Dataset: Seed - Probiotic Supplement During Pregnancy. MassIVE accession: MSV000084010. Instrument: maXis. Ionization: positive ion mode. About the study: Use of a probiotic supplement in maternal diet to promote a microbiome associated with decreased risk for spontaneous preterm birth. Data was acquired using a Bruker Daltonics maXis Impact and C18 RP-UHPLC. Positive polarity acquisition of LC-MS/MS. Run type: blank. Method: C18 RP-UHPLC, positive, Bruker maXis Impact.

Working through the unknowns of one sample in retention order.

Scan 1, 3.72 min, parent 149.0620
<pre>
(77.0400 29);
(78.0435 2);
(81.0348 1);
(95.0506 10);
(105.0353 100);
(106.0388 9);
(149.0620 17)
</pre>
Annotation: Tentative formulas, best first: C6H13O2S+ 0.41.

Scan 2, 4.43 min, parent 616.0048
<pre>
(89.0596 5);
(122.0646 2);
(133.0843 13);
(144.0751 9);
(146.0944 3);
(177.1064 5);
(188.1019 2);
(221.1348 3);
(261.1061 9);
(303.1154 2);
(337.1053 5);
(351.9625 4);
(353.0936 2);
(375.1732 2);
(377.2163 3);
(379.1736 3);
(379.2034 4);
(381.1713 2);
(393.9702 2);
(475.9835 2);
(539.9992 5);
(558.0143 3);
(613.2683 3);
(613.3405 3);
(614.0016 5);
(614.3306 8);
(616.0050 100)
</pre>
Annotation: By mass alone: 144.0751 C5H10N3O2+, 89.0596 C4H9O2+. Possible markers: 89.0596 (polyethylene glycol unit).

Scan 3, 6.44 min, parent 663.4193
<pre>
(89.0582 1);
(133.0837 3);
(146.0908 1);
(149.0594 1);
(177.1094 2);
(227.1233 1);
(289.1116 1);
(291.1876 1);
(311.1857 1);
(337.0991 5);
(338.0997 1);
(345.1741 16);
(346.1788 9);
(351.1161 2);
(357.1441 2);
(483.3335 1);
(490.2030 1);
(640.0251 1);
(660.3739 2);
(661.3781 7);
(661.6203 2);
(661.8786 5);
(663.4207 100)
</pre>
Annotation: By mass alone: 146.0908 C5H12N3O2+, 89.0582 C4H9O2+.

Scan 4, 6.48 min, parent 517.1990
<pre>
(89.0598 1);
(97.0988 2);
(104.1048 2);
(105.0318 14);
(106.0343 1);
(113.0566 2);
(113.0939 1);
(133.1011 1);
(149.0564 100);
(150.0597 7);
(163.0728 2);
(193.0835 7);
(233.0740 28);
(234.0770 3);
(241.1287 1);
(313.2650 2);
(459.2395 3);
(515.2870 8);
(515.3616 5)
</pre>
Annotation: Tentative formulas, best first: C19H35N4NaO9P+ 0.08.

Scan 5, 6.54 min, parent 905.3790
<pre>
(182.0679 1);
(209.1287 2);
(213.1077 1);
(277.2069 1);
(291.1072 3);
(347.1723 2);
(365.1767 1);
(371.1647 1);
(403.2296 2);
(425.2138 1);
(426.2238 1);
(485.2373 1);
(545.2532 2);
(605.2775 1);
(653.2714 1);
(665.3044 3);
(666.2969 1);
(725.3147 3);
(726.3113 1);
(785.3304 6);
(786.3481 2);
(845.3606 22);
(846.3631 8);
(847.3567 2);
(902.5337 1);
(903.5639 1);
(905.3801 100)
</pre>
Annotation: Tentative composition C43H62NaO19+.
Annotated peaks: 905.3801: precursor | 725.3147: C37H50NaO13+ (loss of C6H12O6)

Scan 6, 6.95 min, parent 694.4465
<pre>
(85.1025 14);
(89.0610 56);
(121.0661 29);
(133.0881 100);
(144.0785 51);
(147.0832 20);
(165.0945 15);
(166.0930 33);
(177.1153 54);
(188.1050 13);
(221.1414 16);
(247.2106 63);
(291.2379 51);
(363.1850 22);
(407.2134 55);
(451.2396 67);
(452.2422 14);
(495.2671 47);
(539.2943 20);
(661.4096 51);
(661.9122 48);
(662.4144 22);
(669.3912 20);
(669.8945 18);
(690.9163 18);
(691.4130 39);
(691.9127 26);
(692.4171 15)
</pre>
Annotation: By mass alone: 89.0610 C4H9O2+, 85.1025 C6H13+. Possible markers: 89.0610 (polyethylene glycol unit).

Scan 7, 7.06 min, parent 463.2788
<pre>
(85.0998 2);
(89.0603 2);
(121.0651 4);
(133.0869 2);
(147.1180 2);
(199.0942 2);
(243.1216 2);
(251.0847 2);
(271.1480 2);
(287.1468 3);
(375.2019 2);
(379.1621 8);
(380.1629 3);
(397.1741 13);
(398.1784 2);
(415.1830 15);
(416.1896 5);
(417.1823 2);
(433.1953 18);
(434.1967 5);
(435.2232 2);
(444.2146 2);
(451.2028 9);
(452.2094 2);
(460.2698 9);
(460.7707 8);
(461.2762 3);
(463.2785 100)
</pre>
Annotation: By mass alone: 89.0603 C4H9O2+, 85.0998 C6H13+.

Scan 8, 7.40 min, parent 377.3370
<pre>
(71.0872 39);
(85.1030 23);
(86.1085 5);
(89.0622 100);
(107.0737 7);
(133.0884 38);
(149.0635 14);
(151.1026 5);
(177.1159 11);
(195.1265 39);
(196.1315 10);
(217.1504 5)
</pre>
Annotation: By mass alone: 85.1030 C6H13+, 71.0872 C5H11+.

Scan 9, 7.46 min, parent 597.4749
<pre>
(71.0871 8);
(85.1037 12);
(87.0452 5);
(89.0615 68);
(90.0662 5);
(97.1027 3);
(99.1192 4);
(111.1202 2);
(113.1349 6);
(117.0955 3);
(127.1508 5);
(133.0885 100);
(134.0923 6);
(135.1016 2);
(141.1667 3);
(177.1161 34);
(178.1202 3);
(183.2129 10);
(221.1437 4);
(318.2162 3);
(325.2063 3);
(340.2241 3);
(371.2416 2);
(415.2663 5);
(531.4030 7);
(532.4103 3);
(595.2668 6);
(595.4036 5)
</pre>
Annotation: By mass alone: 89.0615 C4H9O2+, 87.0452 C4H7O2+, 71.0871 C5H11+. Possible markers: 89.0615 (polyethylene glycol unit).

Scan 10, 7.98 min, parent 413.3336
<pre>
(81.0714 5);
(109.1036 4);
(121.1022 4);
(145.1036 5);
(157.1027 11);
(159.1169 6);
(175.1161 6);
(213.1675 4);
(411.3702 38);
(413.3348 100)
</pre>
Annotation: By mass alone: 121.1022 C9H13+, 81.0714 C6H9+.

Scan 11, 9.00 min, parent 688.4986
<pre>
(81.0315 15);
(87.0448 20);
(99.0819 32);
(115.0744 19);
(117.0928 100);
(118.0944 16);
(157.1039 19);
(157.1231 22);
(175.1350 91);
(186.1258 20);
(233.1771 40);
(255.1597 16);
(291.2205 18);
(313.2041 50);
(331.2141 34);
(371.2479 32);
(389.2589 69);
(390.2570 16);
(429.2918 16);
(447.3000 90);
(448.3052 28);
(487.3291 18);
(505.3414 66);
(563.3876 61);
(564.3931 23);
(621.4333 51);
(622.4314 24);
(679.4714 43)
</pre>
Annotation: By mass alone: 117.0928 C6H13O2+, 87.0448 C4H7O2+.

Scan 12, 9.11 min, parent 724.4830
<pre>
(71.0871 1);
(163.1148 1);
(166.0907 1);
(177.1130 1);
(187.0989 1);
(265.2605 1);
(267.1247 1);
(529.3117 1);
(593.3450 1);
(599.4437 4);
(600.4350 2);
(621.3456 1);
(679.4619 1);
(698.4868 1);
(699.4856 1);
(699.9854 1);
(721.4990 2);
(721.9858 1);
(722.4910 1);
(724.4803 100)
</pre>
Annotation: Losses from the precursor: CH3NO to 679.4619. By mass alone: 71.0871 C5H11+.

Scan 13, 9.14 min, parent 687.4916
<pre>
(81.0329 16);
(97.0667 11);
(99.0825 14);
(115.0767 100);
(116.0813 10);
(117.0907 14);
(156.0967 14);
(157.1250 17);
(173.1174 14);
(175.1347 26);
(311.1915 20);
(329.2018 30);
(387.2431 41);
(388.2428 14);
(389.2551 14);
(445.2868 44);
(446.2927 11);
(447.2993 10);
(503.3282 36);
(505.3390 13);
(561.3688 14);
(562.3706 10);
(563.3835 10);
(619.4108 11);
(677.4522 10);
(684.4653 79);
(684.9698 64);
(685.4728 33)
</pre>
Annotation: By mass alone: 99.0825 C6H11O+, 97.0667 C6H9O+.

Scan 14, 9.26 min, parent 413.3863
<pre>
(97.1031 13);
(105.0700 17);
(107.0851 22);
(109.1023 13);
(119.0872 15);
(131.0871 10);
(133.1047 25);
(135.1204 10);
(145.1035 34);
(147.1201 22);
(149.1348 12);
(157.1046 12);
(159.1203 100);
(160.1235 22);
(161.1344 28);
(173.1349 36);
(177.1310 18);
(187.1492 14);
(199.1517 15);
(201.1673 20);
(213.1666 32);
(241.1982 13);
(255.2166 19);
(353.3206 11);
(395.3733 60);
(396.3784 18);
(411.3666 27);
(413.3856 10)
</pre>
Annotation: Losses from the precursor: H2O to 395.3733. By mass alone: 109.1023 C8H13+, 97.1031 C7H13+.

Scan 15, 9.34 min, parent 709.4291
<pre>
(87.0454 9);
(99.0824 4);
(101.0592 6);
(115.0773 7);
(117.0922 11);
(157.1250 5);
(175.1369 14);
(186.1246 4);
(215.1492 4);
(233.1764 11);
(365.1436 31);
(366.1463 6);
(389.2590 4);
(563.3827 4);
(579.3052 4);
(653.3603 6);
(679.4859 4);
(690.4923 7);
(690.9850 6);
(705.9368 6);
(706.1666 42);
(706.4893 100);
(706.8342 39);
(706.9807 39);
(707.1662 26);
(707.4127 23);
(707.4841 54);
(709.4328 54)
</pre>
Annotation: By mass alone: 115.0773 C6H11O2+, 87.0454 C4H7O2+.
